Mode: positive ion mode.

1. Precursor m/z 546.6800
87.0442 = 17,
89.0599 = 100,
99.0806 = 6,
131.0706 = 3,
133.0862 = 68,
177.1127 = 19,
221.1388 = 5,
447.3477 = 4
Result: Small ions: 133.0862 C6H13O3+, 99.0806 C6H11O+, 89.0599 C4H9O2+, 87.0442 C4H7O2+. Observed at 383 s.

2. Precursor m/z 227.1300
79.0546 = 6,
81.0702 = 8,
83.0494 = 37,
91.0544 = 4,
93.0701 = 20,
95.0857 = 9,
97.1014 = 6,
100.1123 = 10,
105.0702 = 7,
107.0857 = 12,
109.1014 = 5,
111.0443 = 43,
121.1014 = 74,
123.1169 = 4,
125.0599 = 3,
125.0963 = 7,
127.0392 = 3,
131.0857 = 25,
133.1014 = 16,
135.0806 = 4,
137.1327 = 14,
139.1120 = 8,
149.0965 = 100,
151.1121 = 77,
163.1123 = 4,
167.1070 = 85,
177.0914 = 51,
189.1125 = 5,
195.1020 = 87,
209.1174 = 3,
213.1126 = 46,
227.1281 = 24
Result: Likely formula C12H18O4 ([M+H]+, ion C12H19O4+). Observed at 384 s.
Fragment ions: 79.0546 C6H7+; 81.0702 C6H9+; 83.0494 C5H7O+; 93.0701 C7H9+; 95.0857 C7H11+; 97.1014 C7H13+; 105.0702 C8H9+; 107.0857 C8H11+; 109.1014 C8H13+; 111.0443 C6H7O2+; 121.1014 C9H13+; 123.1169 C9H15+; 125.0963 C8H13O+; 131.0857 C10H11+ loss of C2H8O4; 133.1014 C10H13+ loss of C2H6O4; 135.0806 C9H11O+ loss of C3H8O3; 137.1327 C10H17+ loss of C2H2O4; 139.1120 C9H15O+ loss of C3H4O3; 149.0965 C10H13O+ loss of C2H6O3; 151.1121 C10H15O+ loss of C2H4O3; 163.1123 C11H15O+ loss of CH2O2 + H2O; 167.1070 C10H15O2+ loss of C2H4O2; 177.0914 C11H13O2+ loss of CH6O2; 189.1125 C9H17O4+ loss of C3H2; 195.1020 C11H15O3+ loss of CH4O; 213.1126 C11H17O4+ loss of CH2; 227.1281 precursor

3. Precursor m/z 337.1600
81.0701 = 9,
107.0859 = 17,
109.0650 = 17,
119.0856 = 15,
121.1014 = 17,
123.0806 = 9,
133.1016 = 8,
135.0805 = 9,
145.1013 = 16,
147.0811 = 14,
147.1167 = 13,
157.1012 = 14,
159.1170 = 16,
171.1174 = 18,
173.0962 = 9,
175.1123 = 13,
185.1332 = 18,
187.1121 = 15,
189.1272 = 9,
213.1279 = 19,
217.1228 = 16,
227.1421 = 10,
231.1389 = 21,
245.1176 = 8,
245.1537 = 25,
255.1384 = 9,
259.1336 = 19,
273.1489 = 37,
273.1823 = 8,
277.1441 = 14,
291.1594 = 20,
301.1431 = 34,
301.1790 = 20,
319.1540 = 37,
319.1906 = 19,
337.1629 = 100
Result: Likely calcium adduct ion: CaC13H31NO4S+. Observed at 390 s.

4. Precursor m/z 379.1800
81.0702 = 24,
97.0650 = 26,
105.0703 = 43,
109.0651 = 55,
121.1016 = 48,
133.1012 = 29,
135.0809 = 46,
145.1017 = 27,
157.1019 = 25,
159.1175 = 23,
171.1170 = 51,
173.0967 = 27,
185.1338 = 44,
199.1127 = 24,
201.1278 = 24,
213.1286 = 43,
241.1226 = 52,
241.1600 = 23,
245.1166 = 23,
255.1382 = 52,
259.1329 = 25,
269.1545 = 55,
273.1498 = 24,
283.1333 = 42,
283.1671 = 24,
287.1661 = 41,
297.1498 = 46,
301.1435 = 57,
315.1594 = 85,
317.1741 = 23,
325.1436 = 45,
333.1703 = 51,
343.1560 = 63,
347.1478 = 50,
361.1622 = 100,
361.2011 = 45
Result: Small ions: 171.1170 C13H15+, 159.1175 C12H15+, 157.1019 C12H13+, 145.1017 C11H13+, 135.0809 C9H11O+, 133.1012 C10H13+, 121.1016 C9H13+, 109.0651 C7H9O+, 105.0703 C8H9+, 97.0650 C6H9O+, 81.0702 C6H9+. Observed at 393 s.

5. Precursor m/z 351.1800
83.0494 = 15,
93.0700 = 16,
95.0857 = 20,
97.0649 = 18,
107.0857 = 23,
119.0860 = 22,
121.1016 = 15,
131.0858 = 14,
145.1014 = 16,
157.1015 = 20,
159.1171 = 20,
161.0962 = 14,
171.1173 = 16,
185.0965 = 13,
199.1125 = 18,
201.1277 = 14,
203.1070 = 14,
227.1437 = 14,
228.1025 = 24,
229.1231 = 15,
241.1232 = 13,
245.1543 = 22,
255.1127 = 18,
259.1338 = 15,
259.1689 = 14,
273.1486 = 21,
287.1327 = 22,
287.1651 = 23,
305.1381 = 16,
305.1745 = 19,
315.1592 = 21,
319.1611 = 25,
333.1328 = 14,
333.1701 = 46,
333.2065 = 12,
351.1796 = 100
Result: Best ion formula, uncertain: C19H27O6+. Observed at 393 s.
Fragment ions: 83.0494 C5H7O+; 93.0700 C7H9+; 95.0857 C7H11+; 97.0649 C6H9O+; 107.0857 C8H11+; 119.0860 C9H11+; 121.1016 C9H13+; 131.0858 C10H11+; 145.1014 C11H13+; 157.1015 C12H13+; 159.1171 C12H15+; 161.0962 C11H13O+; 171.1173 C13H15+; 185.0965 C13H13O+; 199.1125 C14H15O+; 201.1277 C14H17O+; 203.1070 C13H15O2+; 227.1437 C16H19O+; 229.1231 C15H17O2+; 241.1232 C16H17O2+; 245.1543 C16H21O2+; 259.1338 C16H19O3+ loss of C3H8O3; 259.1689 C17H23O2+ loss of C2H4O4; 273.1486 C17H21O3+ loss of C2H6O3; 287.1651 C18H23O3+ loss of CH2O2 + H2O; 305.1381 C17H21O5+ loss of C2H6O; 305.1745 C18H25O4+ loss of CH2O2; 315.1592 C19H23O4+ loss of 2 H2O; 333.1701 C19H25O5+ loss of H2O; 351.1796 precursor

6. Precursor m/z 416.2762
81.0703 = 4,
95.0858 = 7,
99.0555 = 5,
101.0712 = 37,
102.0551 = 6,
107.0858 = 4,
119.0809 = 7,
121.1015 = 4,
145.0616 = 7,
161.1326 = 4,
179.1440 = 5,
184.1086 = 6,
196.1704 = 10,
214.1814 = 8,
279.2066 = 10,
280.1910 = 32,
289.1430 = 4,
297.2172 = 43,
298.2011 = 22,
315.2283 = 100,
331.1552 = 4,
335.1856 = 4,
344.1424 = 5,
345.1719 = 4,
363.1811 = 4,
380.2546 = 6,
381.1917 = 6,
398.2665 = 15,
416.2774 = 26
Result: Likely formula C20H37N3O6 ([M+H]+, ion C20H38N3O6+). Observed at 395 s.
Fragment ions: 81.0703 C6H9+; 95.0858 C7H11+; 99.0555 C4H7N2O+; 101.0712 C4H9N2O+; 102.0551 C4H8NO2+; 107.0858 C8H11+; 119.0809 C4H11N2O2+; 145.0616 C5H9N2O3+; 179.1440 C12H19O+; 184.1086 C8H14N3O2+; 196.1704 C12H22NO+; 214.1814 C12H24NO2+; 279.2066 C16H27N2O2+; 280.1910 C16H26NO3+; 297.2172 C16H29N2O3+; 298.2011 C16H28NO4+; 315.2283 C16H31N2O4+; 380.2546 C20H34N3O4+ loss of 2 H2O; 398.2665 C20H36N3O5+ loss of H2O; 416.2774 precursor

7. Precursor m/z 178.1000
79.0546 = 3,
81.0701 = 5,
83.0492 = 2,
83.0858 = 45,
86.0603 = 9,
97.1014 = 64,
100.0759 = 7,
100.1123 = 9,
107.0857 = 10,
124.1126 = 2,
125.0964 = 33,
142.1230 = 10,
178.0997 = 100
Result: [M+H]+ of C8H16ClNO; best candidate, uncertain: 8-chlorooctanamide, NC(=O)CCCCCCCCl. Likely class: Fatty Acyls. Observed at 396 s.
Chance of each structure for C8H16ClNO [M+H]+: 8-chlorooctanamide, NC(=O)CCCCCCCCl 0.64; not listed 0.36
Fragment ions: 79.0546 C6H7+ loss of C2H10ClNO; 81.0701 C6H9+ loss of C2H8ClNO; 83.0858 C6H11+ loss of C2H6ClNO; 86.0603 C4H8NO+ loss of C4H9Cl; 97.1014 C7H13+ loss of CH4ClNO; 100.0759 C5H10NO+ loss of C3H7Cl; 100.1123 C6H14N+ loss of C2H3ClO; 142.1230 C8H16NO+ loss of HCl; 178.0997 precursor

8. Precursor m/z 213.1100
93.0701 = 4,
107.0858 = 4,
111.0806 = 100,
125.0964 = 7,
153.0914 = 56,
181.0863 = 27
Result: Likely formula C11H16O4 ([M+H]+, ion C11H17O4+). Observed at 397 s.
Fragment ions: 93.0701 C7H9+; 111.0806 C7H11O+; 125.0964 C8H13O+ loss of C3H4O3; 153.0914 C9H13O2+ loss of C2H4O2; 181.0863 C10H13O3+ loss of CH4O

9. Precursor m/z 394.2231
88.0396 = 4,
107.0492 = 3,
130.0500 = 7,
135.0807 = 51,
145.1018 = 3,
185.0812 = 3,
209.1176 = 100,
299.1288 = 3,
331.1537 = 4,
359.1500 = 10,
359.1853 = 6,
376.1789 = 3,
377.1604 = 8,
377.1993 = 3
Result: Likely Bisphenol A bis(2,3-dihydroxypropyl) ether, CC(C)(c1ccc(OCC(O)CO)cc1)c1ccc(OCC(O)CO)cc1 or a close isomer (C21H28O6, [M+NH4]+). Likely class: Benzene and substituted derivatives. Observed at 400 s.
Chance of each structure for C21H28O6 [M+NH4]+: Bisphenol A bis(2,3-dihydroxypropyl) ether, CC(C)(c1ccc(OCC(O)CO)cc1)c1ccc(OCC(O)CO)cc1 0.43; not listed 0.57
Fragment ions: 135.0807 C9H11O+; 209.1176 C12H17O3+; 359.1853 C21H27O5+ loss of H2O + NH3

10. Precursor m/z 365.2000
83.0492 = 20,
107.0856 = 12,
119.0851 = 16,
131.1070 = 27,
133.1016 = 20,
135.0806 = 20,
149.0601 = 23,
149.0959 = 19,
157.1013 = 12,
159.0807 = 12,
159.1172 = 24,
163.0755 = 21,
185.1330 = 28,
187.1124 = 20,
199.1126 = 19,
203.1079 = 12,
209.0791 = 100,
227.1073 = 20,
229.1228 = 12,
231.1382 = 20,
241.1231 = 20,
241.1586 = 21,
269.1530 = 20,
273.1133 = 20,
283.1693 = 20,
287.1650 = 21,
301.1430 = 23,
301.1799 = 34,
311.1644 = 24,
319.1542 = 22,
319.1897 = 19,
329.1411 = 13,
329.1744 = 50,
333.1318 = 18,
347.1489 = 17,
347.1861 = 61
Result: Small ions: 159.1172 C12H15+, 157.1013 C12H13+, 135.0806 C9H11O+, 133.1016 C10H13+, 131.1070 C7H15O2+, 119.0851 C9H11+, 107.0856 C8H11+, 83.0492 C5H7O+. Observed at 403 s.

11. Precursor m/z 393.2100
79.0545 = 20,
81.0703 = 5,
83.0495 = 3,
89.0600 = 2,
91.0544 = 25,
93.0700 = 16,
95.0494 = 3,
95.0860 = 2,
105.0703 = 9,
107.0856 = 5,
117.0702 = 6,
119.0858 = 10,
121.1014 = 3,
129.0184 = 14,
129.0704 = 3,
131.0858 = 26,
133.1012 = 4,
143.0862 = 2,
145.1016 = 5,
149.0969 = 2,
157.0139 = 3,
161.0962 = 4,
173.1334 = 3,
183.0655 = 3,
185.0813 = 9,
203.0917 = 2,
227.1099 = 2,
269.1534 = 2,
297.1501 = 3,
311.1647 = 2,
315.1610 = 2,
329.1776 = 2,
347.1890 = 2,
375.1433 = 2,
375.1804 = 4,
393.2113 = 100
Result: Ranked ion formulas (unconfirmed): C22H33O4S+ (score 0.35, explains 93%). Small ions: 173.1334 C13H17+, 157.0139 C6H5O5+, 149.0969 C10H13O+, 145.1016 C11H13+, 143.0862 C11H11+, 133.1012 C10H13+, 131.0858 C10H11+, 129.0704 C10H9+, 129.0184 C5H5O4+, 121.1014 C9H13+, 119.0858 C9H11+, 117.0702 C9H9+, 107.0856 C8H11+, 105.0703 C8H9+, 95.0860 C7H11+, 95.0494 C6H7O+, 93.0700 C7H9+, 91.0544 C7H7+, 89.0600 C4H9O2+, 83.0495 C5H7O+, 81.0703 C6H9+, 79.0545 C6H7+. Observed at 403 s.

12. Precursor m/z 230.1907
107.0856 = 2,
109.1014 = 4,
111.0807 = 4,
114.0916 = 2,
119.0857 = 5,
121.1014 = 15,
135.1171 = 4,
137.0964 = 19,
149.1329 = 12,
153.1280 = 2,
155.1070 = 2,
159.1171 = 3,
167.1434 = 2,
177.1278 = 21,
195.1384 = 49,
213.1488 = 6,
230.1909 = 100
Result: Small ions: 159.1171 C12H15+, 149.1329 C11H17+, 135.1171 C10H15+, 121.1014 C9H13+, 119.0857 C9H11+, 109.1014 C8H13+. Observed at 404 s.

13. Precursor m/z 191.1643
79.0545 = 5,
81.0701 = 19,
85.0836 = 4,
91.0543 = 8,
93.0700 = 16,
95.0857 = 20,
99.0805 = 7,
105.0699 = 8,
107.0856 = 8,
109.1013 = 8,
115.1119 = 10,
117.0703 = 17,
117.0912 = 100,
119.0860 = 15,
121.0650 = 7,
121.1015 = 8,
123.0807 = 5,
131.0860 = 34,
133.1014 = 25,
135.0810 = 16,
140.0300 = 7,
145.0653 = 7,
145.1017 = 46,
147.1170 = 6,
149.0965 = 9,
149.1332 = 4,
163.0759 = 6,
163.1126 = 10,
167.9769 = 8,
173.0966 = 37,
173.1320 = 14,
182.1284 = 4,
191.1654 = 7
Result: Likely formula C10H22O3 ([M+H]+, ion C10H23O3+). Observed at 404 s.

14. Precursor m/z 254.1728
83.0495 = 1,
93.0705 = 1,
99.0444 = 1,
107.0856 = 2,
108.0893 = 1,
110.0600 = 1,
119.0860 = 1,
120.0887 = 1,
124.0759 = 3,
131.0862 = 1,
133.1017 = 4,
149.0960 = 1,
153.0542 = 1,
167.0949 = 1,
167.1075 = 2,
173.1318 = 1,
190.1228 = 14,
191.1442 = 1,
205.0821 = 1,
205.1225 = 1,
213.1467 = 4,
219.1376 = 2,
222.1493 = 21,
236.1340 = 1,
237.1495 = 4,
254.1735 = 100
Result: No annotation. Observed at 404 s.

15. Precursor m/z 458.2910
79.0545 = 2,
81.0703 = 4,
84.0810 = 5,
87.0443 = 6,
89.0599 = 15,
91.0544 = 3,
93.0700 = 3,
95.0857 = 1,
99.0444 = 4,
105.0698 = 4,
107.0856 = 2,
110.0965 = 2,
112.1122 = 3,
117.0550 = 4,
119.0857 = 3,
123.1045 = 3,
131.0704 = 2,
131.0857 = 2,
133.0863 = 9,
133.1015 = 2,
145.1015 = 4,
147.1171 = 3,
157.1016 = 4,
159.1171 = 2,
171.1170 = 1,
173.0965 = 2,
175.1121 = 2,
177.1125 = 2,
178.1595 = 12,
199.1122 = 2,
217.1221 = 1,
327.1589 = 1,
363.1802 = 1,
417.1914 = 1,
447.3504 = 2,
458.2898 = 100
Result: Best ion formula, uncertain: C27H40NO5+. Observed at 407 s.
Fragment ions: 79.0545 C6H7+; 81.0703 C6H9+; 84.0810 C5H10N+; 87.0443 C4H7O2+; 91.0544 C7H7+; 93.0700 C7H9+; 95.0857 C7H11+; 99.0444 C5H7O2+; 105.0698 C8H9+; 107.0856 C8H11+; 110.0965 C7H12N+; 112.1122 C7H14N+; 117.0550 C5H9O3+; 119.0857 C9H11+; 131.0704 C6H11O3+; 131.0857 C10H11+; 133.1015 C10H13+; 145.1015 C11H13+; 147.1171 C11H15+; 157.1016 C12H13+; 159.1171 C12H15+; 171.1170 C13H15+; 173.0965 C12H13O+; 175.1121 C12H15O+; 178.1595 C12H20N+; 199.1122 C14H15O+; 217.1221 C14H17O2+; 327.1589 C20H23O4+; 458.2898 precursor

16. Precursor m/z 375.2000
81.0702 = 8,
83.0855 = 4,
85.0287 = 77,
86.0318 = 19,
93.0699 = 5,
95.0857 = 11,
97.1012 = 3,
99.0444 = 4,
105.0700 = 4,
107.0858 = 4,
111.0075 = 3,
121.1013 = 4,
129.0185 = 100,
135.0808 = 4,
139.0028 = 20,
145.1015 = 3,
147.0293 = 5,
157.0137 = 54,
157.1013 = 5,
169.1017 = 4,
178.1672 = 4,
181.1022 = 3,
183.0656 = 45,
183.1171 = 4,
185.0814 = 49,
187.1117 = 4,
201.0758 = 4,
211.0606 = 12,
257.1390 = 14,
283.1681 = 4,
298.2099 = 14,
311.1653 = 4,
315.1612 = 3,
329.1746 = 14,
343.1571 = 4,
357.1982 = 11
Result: Likely formula C18H30O8 ([M+H]+, ion C18H31O8+). Likely class: Carboxylic acids and derivatives. Observed at 408 s.
Fragment ions: 81.0702 C6H9+; 85.0287 C4H5O2+; 93.0699 C7H9+; 95.0857 C7H11+; 99.0444 C5H7O2+; 129.0185 C5H5O4+; 135.0808 C9H11O+; 147.0293 C5H7O5+; 157.0137 C6H5O5+; 157.1013 C12H13+; 183.0656 C9H11O4+; 185.0814 C9H13O4+; 187.1117 C13H15O+; 257.1390 C13H21O5+

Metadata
Source given for the study: environmental samples
Acquired on: Q Exactive
Preparation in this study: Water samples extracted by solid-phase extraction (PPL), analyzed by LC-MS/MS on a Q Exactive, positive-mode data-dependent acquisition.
Setting: coral reef, Moorea
Extract: solid-phase extraction (PPL)
Material: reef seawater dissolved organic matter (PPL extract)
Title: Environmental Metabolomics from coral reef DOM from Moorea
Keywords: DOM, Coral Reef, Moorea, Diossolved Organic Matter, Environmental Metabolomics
